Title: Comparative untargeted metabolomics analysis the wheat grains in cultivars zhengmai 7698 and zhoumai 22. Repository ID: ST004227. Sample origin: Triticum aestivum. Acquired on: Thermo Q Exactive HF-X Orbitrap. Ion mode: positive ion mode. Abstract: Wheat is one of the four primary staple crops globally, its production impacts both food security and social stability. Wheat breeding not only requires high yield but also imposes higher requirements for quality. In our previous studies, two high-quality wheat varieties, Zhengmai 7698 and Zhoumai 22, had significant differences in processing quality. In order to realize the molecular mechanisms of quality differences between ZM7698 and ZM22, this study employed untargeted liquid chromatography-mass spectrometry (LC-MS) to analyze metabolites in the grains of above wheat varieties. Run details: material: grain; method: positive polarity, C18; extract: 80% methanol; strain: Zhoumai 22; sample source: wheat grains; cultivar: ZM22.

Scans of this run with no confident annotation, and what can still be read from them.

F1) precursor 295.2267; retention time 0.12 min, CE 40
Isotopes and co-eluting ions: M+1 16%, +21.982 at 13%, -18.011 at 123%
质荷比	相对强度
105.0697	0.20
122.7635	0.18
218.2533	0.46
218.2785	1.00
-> Ion formula probably C18H31O3+. Some main peaks are unassigned, so the spectrum may be mixed.

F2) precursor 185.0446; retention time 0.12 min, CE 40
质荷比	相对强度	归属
55.0550	0.17	C4H7+
57.0338	0.12	C3H5O+
69.0341	0.22	C4H5O+
97.0288	0.12	C5H5O2+ loss of C3H4O3
110.0366	0.15	C6H6O2+•
125.0242	0.24	C6H5O3+ loss of C2H4O2
125.0597	0.66
139.0385	0.13	C7H7O3+ loss of CH2O2
141.1252	0.13
142.0258	0.22	C6H6O4+•
143.0856	0.14
153.0190	0.13	C7H5O4+ loss of CH4O
153.0548	1.00
154.0625	0.24
157.0495	0.40	C7H9O4+ loss of CO
157.1018	0.20
170.1102	0.16
185.0446	0.72	C8H9O5+ precursor
-> C8H9O5+; most likely C8H8O5 as [M+H]+. No structure assigned. The spectrum may be mixed.
Candidates for C8H8O5 [M+H]+, with the chance of each: 2-hydroxy-3,5-dimethoxycyclohexa-2,5-diene-1,4-dione, COC1=CC(=O)C(O)=C(OC)C1=O: 36% | COC1=C(C)C(=O)C(O)=C(O)C1=O: 6% | Spinulosin, COC1=C(O)C(=O)C(C)=C(O)C1=O: 4% | none of these: 54%

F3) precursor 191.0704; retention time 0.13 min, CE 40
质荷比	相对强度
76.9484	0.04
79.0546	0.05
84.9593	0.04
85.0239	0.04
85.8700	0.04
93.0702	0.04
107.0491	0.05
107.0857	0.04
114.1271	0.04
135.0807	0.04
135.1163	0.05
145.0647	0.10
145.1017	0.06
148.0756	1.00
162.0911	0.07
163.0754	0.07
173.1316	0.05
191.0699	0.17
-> Ion formula probably C11H11O3+. This ion alone may not settle the call. The spectrum may be mixed.

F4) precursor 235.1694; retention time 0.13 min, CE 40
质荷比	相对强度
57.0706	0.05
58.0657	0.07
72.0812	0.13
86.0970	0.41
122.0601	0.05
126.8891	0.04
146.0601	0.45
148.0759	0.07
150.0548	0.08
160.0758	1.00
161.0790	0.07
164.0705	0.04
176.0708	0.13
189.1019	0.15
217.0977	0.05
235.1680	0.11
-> Fragments with one fitting formula: 86.0970 C5H12N+, 72.0812 C4H10N+, 58.0657 C3H8N+, 57.0706 C4H9+. The spectrum may be mixed.

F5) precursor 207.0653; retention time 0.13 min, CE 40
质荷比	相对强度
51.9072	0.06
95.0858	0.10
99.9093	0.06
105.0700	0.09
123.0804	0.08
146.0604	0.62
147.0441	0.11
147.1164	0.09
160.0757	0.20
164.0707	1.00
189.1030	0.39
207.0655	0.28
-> Ion formula probably C11H11O4+. This ion alone may not settle the call. The spectrum may be mixed.

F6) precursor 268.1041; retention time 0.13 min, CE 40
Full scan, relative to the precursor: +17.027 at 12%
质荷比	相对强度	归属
61.0894	0.09
133.0349	0.09
136.0618	1.00	C5H6N5+
217.1413	0.84
268.1044	0.22	C10H14N5O4+ precursor
-> Ion formula probably C10H14N5O4+.
Candidates for C10H13N5O4 [M+H]+, with the chance of each: 2-(hydroxymethyl)-5-(2-imino-1H-purin-9-yl)oxolane-3,4-diol, N=c1nc2c(c[nH]1)ncn2C1OC(CO)C(O)C1O: 14% | 2-(6-aminopurin-9-yl)-5-methoxyoxolane-3,4-diol, COC1OC(n2cnc3c(N)ncnc32)C(O)C1O: 7% | Adenosine, Nc1ncnc2c1ncn2C1OC(CO)C(O)C1O: 6% | none of these: 73%

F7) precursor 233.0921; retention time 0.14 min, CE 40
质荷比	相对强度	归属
58.0658	0.21	C3H8N+
86.0605	0.37	C4H8NO+
107.0856	0.14	C8H11+
148.0751	0.15	C9H10NO+ loss of C3H3NO2
205.0977	0.25	C11H13N2O2+ loss of CO
217.7912	1.00
233.0895	0.38
-> The ion is C12H13N2O3+. A better scan would help confirm this. The spectrum may be mixed.
Candidates for C12H12N2O3 [M+H]+, with the chance of each: O=C1c2ccccc2N=C(O)C2CC(O)CN12: 12% | O=C1C2COCCN2C(=O)N1c1ccccc1: 7% | none of these: 81%

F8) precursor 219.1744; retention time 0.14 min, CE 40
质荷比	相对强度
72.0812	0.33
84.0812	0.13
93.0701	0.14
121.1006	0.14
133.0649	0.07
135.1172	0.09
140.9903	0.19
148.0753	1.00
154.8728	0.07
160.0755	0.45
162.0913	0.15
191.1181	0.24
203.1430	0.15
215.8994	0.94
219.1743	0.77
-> Fragments with one fitting formula: 135.1172 C10H15+, 93.0701 C7H9+. The spectrum may be mixed.

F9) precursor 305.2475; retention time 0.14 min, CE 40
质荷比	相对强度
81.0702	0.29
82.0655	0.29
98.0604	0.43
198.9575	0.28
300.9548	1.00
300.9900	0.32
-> Ion formula probably C20H33O2+. A better scan would help confirm this. Some main peaks are unassigned, so the spectrum may be mixed. The spectrum may be mixed.

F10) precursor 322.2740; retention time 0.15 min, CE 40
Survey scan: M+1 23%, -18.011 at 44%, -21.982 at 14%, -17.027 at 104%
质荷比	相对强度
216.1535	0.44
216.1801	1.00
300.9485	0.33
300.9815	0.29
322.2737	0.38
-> Ion formula probably C20H36NO2+. Some main peaks are unassigned, so the spectrum may be mixed.

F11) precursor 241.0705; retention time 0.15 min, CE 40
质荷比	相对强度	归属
54.8937	0.24
65.9815	0.24
81.0342	0.37	C5H5O+
95.0854	0.27	C7H11+
109.0287	0.40	C6H5O2+
181.0496	1.00	C9H9O4+ loss of C2H4O2
181.0691	0.37
-> Ion formula probably C11H13O6+. The spectrum may be mixed.

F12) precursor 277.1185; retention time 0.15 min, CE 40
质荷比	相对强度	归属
81.0702	0.13	C6H9+
93.0704	0.17	C7H9+
96.0814	0.13	C6H10N+
114.0917	0.87	C6H12NO+
146.0597	0.16	C9H8NO+
160.0753	0.16	C10H10NO+
215.0709	1.00	C13H11O3+ loss of CH6N2O
215.0970	0.49
277.1185	0.53	C14H17N2O4+ precursor
-> Ion formula probably C14H17N2O4+. A better scan would help confirm this. The spectrum may be mixed.

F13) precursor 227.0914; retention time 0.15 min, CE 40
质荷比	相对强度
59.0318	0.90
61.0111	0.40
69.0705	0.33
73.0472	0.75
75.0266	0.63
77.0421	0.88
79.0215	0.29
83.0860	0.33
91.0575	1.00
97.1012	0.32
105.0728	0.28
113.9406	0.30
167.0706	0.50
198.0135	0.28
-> Ion formula probably C11H15O5+. This ion alone may not settle the call. Some main peaks are unassigned, so the spectrum may be mixed. The spectrum may be mixed.

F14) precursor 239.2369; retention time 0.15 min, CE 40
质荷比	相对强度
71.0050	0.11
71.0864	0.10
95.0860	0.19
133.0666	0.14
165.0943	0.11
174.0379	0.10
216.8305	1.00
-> Ion formula probably C16H31O+. Some main peaks are unassigned, so the spectrum may be mixed. The spectrum may be mixed.

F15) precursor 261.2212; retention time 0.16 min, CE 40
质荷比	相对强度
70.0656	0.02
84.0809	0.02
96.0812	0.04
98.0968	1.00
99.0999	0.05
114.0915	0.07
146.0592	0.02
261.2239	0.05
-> The ion is C18H29O+. This ion alone may not settle the call. The spectrum may be mixed.

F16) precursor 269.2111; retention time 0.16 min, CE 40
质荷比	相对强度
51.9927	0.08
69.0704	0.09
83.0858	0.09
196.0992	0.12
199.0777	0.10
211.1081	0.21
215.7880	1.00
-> Fragments with one fitting formula: 83.0858 C6H11+, 69.0704 C5H9+. The spectrum may be mixed.

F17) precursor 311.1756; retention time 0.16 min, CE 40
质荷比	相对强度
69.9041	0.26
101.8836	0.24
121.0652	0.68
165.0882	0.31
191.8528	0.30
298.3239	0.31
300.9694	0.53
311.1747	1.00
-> Ion formula probably C19H23N2O2+. The spectrum may be mixed.

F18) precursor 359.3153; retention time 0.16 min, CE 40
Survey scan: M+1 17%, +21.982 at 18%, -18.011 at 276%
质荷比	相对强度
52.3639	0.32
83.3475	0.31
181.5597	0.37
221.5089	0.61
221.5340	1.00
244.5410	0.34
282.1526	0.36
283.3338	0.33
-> Ion formula probably C21H43O4+. This ion alone may not settle the call. Some main peaks are unassigned, so the spectrum may be mixed.

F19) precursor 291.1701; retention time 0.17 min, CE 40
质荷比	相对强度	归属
73.9878	0.30	CNO3+
174.0551	0.34	C10H8NO2+
189.9673	0.32
191.1190	0.31	C11H15N2O+
212.9066	0.33
291.1698	1.00	C16H23N2O3+ precursor
-> Ion formula probably C16H23N2O3+. The spectrum may be mixed.
Candidates for C16H22N2O3 [M+H]+, with the chance of each: Procaterol, CCC(NC(C)C)C(O)c1ccc(O)c2nc(O)ccc12: 36% | none of these: 64%

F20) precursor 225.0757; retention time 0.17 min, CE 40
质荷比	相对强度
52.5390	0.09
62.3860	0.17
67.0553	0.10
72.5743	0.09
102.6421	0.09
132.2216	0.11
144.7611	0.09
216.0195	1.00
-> Ion formula probably C11H13O5+. A better scan would help confirm this. Some main peaks are unassigned, so the spectrum may be mixed. The spectrum may be mixed.

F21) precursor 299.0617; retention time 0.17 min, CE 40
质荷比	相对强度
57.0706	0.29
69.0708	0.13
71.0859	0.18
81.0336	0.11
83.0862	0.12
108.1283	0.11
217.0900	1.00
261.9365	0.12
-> Tentative formulas, best first: C10H19O6S2+, score 0.60. Top candidate: [M+H]+ of C10H18O6S2. Assuming C10H19O6S2+: main product ions: 217.0900 C10H17O3S+, 83.0862 C6H11+, 81.0336 C5H5O+, 71.0859 C5H11+, 69.0708 C5H9+, 57.0706 C4H9+. The spectrum may be mixed.

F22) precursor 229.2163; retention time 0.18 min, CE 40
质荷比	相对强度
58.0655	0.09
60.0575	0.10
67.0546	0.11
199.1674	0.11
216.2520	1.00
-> Ion formula probably C14H29O2+. Some main peaks are unassigned, so the spectrum may be mixed. The spectrum may be mixed.

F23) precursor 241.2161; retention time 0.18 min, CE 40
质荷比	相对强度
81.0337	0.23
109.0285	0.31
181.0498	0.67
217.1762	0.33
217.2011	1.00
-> Ion formula probably C15H29O2+. Some main peaks are unassigned, so the spectrum may be mixed. The spectrum may be mixed.

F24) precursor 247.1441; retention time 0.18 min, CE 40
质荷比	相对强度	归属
72.0651	0.28
79.0547	0.23	C6H7+
81.0706	0.36	C6H9+
93.0702	0.49	C7H9+
98.0971	0.26	C6H12N+
100.0758	0.50	C5H10NO+
111.0384	0.24
121.1013	0.27	C9H13+
247.1444	1.00	C14H19N2O2+ precursor
-> Ion formula probably C14H19N2O2+. The spectrum may be mixed.

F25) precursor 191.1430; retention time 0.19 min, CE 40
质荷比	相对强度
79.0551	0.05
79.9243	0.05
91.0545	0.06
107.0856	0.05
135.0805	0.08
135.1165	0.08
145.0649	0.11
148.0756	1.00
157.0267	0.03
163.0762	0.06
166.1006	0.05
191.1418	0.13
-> Ion formula probably C13H19O+. This ion alone may not settle the call. The spectrum may be mixed.
